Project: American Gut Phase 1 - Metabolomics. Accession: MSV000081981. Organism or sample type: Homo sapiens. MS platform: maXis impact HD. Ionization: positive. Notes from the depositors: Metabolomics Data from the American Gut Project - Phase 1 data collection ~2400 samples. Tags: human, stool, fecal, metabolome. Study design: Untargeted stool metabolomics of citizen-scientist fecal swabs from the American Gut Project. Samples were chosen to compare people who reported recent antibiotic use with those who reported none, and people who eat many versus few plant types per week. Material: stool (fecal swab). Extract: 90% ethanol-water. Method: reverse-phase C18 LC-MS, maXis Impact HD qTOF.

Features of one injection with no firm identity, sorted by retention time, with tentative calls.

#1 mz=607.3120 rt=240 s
89.0589:6
168.1047:13
180.1024:28 [C10H14NO2+]
257.1274:7 [C15H17N2O2+]
289.1531:5 [C16H21N2O3+]
301.1548:13 [C17H21N2O3+]
303.1687:25 [C17H23N2O3+]
315.1339:12 [C17H19N2O4+]
317.1497:100 [C17H21N2O4+]
318.1523:15
468.2526:6 [C31H34NO3+ loss of C2H9N3O4]
482.2272:12 [C26H32N3O6+ loss of C7H11NO]
594.3259:5
607.3146:22 [precursor]
Assignment: Best ion formula, uncertain: C33H43N4O7+. This scan alone may not settle the call.
Ranked candidates for C33H42N4O7 [M+H]+: CCC1=C(C)C(Cc2[nH]c(CC34NC(C=C5NC(=O)C(C)C5CC)=C(C)C3(CCC(=O)O)O4)c(CCC(=O)O)c2C)=NC1=O (10%); C=CC1=C(C)C(Cc2[nH]c(Cc3[nH]c(C=C4NC(=O)C(C)C4CC)c(C)c3CCC(=O)O)c(CCC(=O)O)c2C)N2OC12O (5%); C=CC1=C(C)C(Cc2[nH]c(Cc3[nH]c(C=C4NC(=O)C(C)C4CC)c(C)c3CC(O)C(=O)O)c(CCC(=O)O)c2C)NC1=O (4%); CCC1C(=Cc2[nH]c(Cc3[nH]c(CC4NC(=O)C(C=CO)=C4C)c(C)c3CCC(=O)O)c(CCC(=O)O)c2C)NC(=O)C1C (3%); CC=C1C(=O)NC(Cc2[nH]c(Cc3[nH]c(C=C4NC(=O)C(C)C4CC)c(C)c3CCC(=O)O)c(CCC(=O)O)c2C)C1=CO (3%); not listed (75%)

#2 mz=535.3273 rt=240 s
80.0543:27
89.0600:100
102.0698:16
103.0388:32 [C4H7O3+]
124.0822:23
133.0863:96
146.0933:24
155.1020:40
173.0826:15
177.1120:48
190.1244:17
199.1260:21
217.1095:16
221.1391:16
Assignment: Best ion formula, uncertain: C30H47O8+. This scan alone may not settle the call.

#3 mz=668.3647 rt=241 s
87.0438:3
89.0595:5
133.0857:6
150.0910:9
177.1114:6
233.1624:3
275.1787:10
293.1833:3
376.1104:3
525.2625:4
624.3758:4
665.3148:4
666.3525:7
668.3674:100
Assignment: Losses from the precursor: CO2 to 624.3758. Low-mass fragments fit 89.0595 C4H9O2+, 87.0438 C4H7O2+. Possible markers: 89.0595 (polyethylene glycol unit). Formula: undetermined. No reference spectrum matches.

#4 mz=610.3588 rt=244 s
89.0609:15
133.0867:8
166.0898:10
168.1017:14 [C9H14NO2+]
177.1112:13
180.1016:34 [C10H14NO2+]
301.1531:19 [C17H21N2O3+]
303.1715:25 [C17H23N2O3+]
317.1474:9
319.1668:31
320.1706:8
593.3341:16 [C33H45N4O6+ loss of NH3]
608.3340:19
610.3585:100 [precursor]
Assignment: Best ion formula, uncertain: C33H48N5O6+.
Ranked candidates: Urobilinogen, CCC1=C(C)C(Cc2[nH]c(Cc3[nH]c(CC4NC(=O)C(C)=C4CC)c(C)c3CCC(=O)O)c(CCC(=O)O)c2C)NC1=O as [M+NH4]+ (30%); CCC1=C(C)C(Cc2[nH]c(CC3=C(CCC(=O)O)C4(C)NC4(CC4NC(O)C(C)C4CC)N3)c(CCC(=O)O)c2C)=NC1=O as [M+H]+ (4%); not listed (66%)

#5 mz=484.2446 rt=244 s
126.0911:4
152.0711:4
180.1010:3
198.1174:4
271.1455:10
299.1404:6
331.1643:16 [C18H23N2O4+ loss of C8H11NO2]
332.1670:4
358.1581:4
359.1607:100 [C19H23N2O5+ loss of C7H11NO]
360.1646:24
482.1757:20
482.2205:7
484.2449:67 [precursor]
Assignment: Best ion formula, uncertain: C26H34N3O6+. This scan alone may not settle the call.

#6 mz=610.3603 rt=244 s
89.0597:14
133.0854:22
168.1014:19 [C9H14NO2+]
177.1137:17
180.1028:44
221.1389:9
301.1584:9 [C22H21O+]
303.1696:33 [C17H23N2O3+]
319.1648:18 [C17H23N2O4+]
344.1703:7 [C17H22N5O3+]
468.2542:8 [C31H34NO3+ loss of C2H14N4O3]
593.3303:8 [C33H45N4O6+ loss of NH3]
608.3443:17
610.3601:100 [precursor]
Assignment: Ion C33H48N5O6+, likely [M+NH4]+ of C33H44N4O6; structure open.
Ranked candidates for C33H44N4O6 [M+NH4]+: Urobilinogen, CCC1=C(C)C(Cc2[nH]c(Cc3[nH]c(CC4NC(=O)C(C)=C4CC)c(C)c3CCC(=O)O)c(CCC(=O)O)c2C)NC1=O (29%); not listed (71%)

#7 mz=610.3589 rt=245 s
89.0606:14
124.0781:10
133.0865:18
168.1017:17 [C9H14NO2+]
177.1110:16
180.1023:41 [C10H14NO2+]
181.1023:8
301.1528:9
303.1680:33
319.1652:22 [C17H23N2O4+]
468.2456:15 [C26H34N3O5+ loss of C7H14N2O]
593.3337:17 [C33H45N4O6+ loss of NH3]
608.3439:20
610.3592:100 [precursor]
Assignment: Ion C33H48N5O6+, likely [M+NH4]+ of C33H44N4O6; structure open.
Ranked candidates: Urobilinogen, CCC1=C(C)C(Cc2[nH]c(Cc3[nH]c(CC4NC(=O)C(C)=C4CC)c(C)c3CCC(=O)O)c(CCC(=O)O)c2C)NC1=O as [M+NH4]+ (47%); CCC1=C(C)C(Cc2[nH]c(CC3=C(CCC(=O)O)C4(C)NC4(CC4NC(O)C(C)C4CC)N3)c(CCC(=O)O)c2C)=NC1=O as [M+H]+ (10%); CCC1=C(C)C(CC2=C(C)C(CCC(=O)O)C(=Cc3[nH]c(CC4=C(CC)C(C)C(=O)N4)c(C)c3CCC(=O)O)N2)NC1=O as [M+NH4]+ (6%); C=CC1=C(O)NC(Cc2[nH]c(Cc3[nH]c(C=C4NC(=O)C(C)C4CC)c(C)c3CCC(=O)O)c(CCC(=O)O)c2C)C1C as [M+NH4]+ (4%); CCC1=C(C)C(Cc2[nH]c(CC3=C(CCC(=O)O)C4(CN4)C(CC4NC(O)C(C)C4CC)N3)c(CCC(=O)O)c2C)=NC1=O as [M+H]+ (3%); not listed (30%)

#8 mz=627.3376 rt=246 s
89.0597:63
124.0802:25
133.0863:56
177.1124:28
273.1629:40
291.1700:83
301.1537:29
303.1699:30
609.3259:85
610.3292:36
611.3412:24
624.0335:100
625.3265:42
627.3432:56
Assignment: Losses from the precursor: H2O to 609.3259. Low-mass fragments fit 89.0597 C4H9O2+. Possible markers: 89.0597 (polyethylene glycol unit). Formula: undetermined. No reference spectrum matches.

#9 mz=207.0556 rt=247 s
88.0463:7
124.9912:4
125.0423:7
149.0956:5
150.0688:5
152.0490:11 [C11H6N+ loss of C2HNO]
153.0570:4
165.1133:7
170.0611:7
179.0608:100 [C12H7N2+ loss of CO]
180.0633:13
207.0549:100 [precursor]
Assignment: Composition C13H7N2O+; not identified further.
Ranked candidates for C13H8N2O2 [M+H-H2O]+: phenazine-1-carboxylic acid, O=C(O)c1cccc2nc3ccccc3nc12 (30%); not listed (70%)

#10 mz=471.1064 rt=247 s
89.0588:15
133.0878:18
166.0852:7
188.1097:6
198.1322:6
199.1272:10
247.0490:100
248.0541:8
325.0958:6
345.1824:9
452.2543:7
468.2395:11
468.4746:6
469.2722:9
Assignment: Likely phenazine-1-carboxylic acid, O=C(O)c1cccc2nc3ccccc3nc12 (C13H8N2O2, [2M+Na]+). Class: Diazanaphthalenes. Another ion of the same compound would help confirm this.

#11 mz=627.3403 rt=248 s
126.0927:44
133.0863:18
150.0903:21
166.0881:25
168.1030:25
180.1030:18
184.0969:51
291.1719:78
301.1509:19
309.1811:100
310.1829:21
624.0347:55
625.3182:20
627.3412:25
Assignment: Best ion formula, uncertain: C32H51O12+. This scan alone may not settle the call. Some main peaks are unassigned, so the spectrum may be mixed.

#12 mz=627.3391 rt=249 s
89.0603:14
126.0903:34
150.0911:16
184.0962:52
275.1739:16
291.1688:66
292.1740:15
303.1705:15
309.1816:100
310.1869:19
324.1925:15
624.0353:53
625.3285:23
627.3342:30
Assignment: Best ion formula, uncertain: C32H51O12+. This scan alone may not settle the call. Some main peaks are unassigned, so the spectrum may be mixed.

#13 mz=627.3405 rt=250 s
126.0911:39 [C7H12NO+]
150.0918:28 [C9H12NO+]
166.0865:51 [C9H12NO2+]
180.1015:15 [C10H14NO2+]
184.0950:100 [C7H12N4O2+•]
275.1767:33
291.1703:78 [C16H23N2O3+]
292.1765:16
293.1904:16 [C21H25O+]
309.1835:85 [C21H25O2+]
610.3265:15
624.0350:70
625.3205:28
627.3350:20 [precursor]
Assignment: Best ion formula, uncertain: C33H47N4O8+.

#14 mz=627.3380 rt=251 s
126.0922:38
150.0938:18
166.0873:50
180.1040:18
184.0986:48 [C12H12N2+•]
245.9362:12
275.1754:27 [C16H23N2O2+]
291.1709:69 [C16H23N2O3+]
292.1712:12
293.1925:14
309.1815:100 [C16H25N2O4+]
310.1862:25
624.0302:70
625.3197:23
Assignment: Best ion formula, uncertain: C33H47N4O8+.

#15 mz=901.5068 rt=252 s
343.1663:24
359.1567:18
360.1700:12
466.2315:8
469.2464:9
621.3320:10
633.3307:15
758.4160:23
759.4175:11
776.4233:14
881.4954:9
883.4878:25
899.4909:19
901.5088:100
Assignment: Losses from the precursor: HF to 881.4954. Formula: undetermined. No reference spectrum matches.

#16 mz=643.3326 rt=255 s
133.0843:24
180.1034:79
290.1004:34
303.1653:35 [C12H23N4O5+]
305.1806:44 [C12H25N4O5+]
310.1256:20
393.1581:33 [C9H25N6O11+]
458.2335:21 [C17H36N3O11+ loss of C11H11N3]
501.2539:23 [C22H37N4O9+ loss of C6H10N2O2]
518.2520:100 [C26H36N3O8+ loss of C2H11N3O3]
519.2344:22 [C26H35N2O9+ loss of C2H12N4O2]
609.3223:29
641.3198:34
643.3314:81 [precursor]
Assignment: Best ion formula, uncertain: C28H47N6O11+. This spectrum alone may not be enough to confirm it.

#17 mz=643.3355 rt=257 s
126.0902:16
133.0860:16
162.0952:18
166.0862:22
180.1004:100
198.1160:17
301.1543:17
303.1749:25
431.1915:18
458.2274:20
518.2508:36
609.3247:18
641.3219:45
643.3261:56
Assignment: Formula: undetermined. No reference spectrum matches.

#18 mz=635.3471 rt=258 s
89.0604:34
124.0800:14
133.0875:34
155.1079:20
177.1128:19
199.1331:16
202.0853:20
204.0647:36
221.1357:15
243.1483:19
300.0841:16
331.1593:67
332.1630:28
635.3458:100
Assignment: Low-mass fragments fit 89.0604 C4H9O2+. Possible markers: 89.0604 (polyethylene glycol unit). Formula: undetermined. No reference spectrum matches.

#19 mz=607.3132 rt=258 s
148.0751:32 [C9H10NO+]
166.0870:100
168.1001:20 [C7H12N4O+•]
177.1147:22
180.1021:38 [C10H14NO2+]
291.1673:64
293.1890:30 [C21H25O+]
301.1510:58 [C12H21N4O5+]
302.1591:25 [C14H24NO6+]
317.1475:20 [C17H21N2O4+]
464.2127:22
589.3027:22 [C33H41N4O6+ loss of H2O]
605.2963:29
607.3136:84 [precursor]
Assignment: Ion C33H43N4O7+, likely [M+H]+ of C33H42N4O7; structure open. This scan alone may not settle the call.

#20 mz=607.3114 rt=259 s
148.0752:40 [C9H10NO+]
150.0907:24 [C9H12NO+]
166.0883:97
167.0909:20
168.1056:46
180.0983:24 [C5H14N3O4+]
273.1599:34 [C16H21N2O2+]
291.1689:100 [C16H23N2O3+]
292.1665:21
293.1823:31 [C11H25N4O5+]
301.1563:60
589.3088:22
591.3152:22
607.3143:35 [precursor]
Assignment: Ion C33H43N4O7+, likely [M+H]+ of C33H42N4O7; structure open. Class: Tetrapyrroles and derivatives. This scan alone may not settle the call.

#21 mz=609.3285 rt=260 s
148.0759:33 [C9H10NO+]
150.0912:39 [C9H12NO+]
166.0860:56 [C9H12NO2+]
168.1019:68 [C9H14NO2+]
180.1010:15 [C10H14NO2+]
273.1581:11 [C16H21N2O2+]
275.1739:27 [C16H23N2O2+]
291.1709:41 [C16H23N2O3+]
293.1869:100 [C16H25N2O3+]
294.1873:16
464.2170:11 [C26H30N3O5+ loss of C7H15NO2]
589.3049:16
607.3145:15
609.3315:37 [precursor]
Assignment: Ion C33H45N4O7+, likely [M+H]+ of C33H44N4O7; structure open.

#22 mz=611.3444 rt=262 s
126.0912:4
148.0753:7 [C9H10NO+]
150.0916:40 [C9H12NO+]
166.0856:13 [C9H12NO2+]
168.1022:68 [C9H14NO2+]
169.1045:6
233.1645:6 [C14H21N2O+]
275.1760:25 [C16H23N2O2+]
276.1781:5
291.1709:10 [C16H23N2O3+]
293.1857:100 [C16H25N2O3+]
294.1917:16
609.3297:19
611.3436:97 [precursor]
Assignment: Ion C33H47N4O7+, likely [M+H]+ of C33H46N4O7; structure open. Class: Tetrapyrroles and derivatives.

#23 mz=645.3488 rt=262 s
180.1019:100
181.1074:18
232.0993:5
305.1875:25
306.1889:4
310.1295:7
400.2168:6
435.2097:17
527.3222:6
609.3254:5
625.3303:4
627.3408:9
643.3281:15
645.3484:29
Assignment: Candidate ion formulas, none certain: C33H49N4O9+ 0.10. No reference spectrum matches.

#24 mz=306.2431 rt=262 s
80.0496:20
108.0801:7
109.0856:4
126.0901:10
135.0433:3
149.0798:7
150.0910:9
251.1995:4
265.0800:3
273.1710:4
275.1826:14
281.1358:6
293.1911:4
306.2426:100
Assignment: Best ion formula, uncertain: C19H32NO2+.

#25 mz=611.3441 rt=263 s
126.0910:4
150.0920:23 [C9H12NO+]
151.0943:4
166.0871:7
168.1022:52 [C9H14NO2+]
169.1037:4
233.1649:5 [C14H21N2O+]
275.1764:29 [C16H23N2O2+]
276.1797:4
291.1697:8 [C16H23N2O3+]
293.1862:100 [C16H25N2O3+]
294.1886:17
609.3261:14
611.3448:91 [precursor]
Assignment: Ion C33H47N4O7+, likely [M+H]+ of C33H46N4O7; structure open. Class: Tetrapyrroles and derivatives.

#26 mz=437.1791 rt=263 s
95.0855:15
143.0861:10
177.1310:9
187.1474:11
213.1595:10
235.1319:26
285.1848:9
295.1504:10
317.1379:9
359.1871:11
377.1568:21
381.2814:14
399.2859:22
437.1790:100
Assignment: Composition C20H30NaO9+; not identified further. This scan alone may not settle the call.

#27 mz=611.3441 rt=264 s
126.0901:3
148.0788:3
150.0910:34 [C9H12NO+]
151.0953:4
166.0877:5
168.1022:60 [C9H14NO2+]
169.1059:5
233.1658:7 [C14H21N2O+]
275.1750:19 [C16H23N2O2+]
276.1773:3
293.1851:94 [C16H25N2O3+]
294.1880:18
609.3250:9
611.3442:100 [precursor]
Assignment: Ion C33H47N4O7+, likely [M+H]+ of C33H46N4O7; structure open. Class: Tetrapyrroles and derivatives.

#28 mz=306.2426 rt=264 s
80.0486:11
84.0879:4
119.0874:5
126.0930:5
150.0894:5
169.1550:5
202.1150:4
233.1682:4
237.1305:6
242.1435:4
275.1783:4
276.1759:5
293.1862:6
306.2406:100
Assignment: Composition C19H32NO2+; not identified further.

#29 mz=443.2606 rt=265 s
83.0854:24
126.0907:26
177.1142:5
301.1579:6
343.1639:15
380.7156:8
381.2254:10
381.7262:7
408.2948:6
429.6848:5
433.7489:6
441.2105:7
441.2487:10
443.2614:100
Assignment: Low-mass fragments fit 83.0854 C6H11+. Formula: undetermined. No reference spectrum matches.
